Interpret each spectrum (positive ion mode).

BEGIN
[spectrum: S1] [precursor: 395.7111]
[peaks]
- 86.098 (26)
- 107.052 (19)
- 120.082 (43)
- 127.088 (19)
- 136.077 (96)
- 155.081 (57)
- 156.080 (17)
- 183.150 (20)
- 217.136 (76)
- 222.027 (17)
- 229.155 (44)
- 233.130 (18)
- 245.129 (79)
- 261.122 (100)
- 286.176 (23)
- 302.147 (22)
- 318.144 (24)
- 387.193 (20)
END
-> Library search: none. No confident formula. Low-mass fragments fit 156.080 C11H10N+. Retention 3.0 min.

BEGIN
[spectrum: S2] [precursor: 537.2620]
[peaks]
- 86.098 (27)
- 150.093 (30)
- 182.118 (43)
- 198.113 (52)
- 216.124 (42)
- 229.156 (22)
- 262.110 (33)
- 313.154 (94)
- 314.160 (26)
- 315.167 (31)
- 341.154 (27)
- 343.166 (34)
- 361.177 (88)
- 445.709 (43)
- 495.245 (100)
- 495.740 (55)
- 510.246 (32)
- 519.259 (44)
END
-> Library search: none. No confident formula. Retention 3.0 min.

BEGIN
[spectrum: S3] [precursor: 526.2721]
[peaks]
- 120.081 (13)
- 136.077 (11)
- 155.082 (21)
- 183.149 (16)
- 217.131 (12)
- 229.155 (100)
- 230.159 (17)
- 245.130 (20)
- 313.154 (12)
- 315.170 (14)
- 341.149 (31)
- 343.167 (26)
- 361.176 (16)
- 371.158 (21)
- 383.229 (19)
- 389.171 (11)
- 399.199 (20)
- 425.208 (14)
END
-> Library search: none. No confident formula. Low-mass fragments fit 120.081 C8H10N+. Retention 3.0 min.

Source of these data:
Organism or sample type: Cutibacterium acnes
Instrument: maXis
Preparation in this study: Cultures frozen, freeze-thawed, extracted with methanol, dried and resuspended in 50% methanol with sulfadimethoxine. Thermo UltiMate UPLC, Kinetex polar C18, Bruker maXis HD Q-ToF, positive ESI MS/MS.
Strain: Propionibacterium acnes HL005PA3
Extract: methanol
Time: 72 h anaerobic incubation
Medium: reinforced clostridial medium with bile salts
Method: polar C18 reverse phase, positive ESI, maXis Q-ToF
Material: bacterial culture
Study: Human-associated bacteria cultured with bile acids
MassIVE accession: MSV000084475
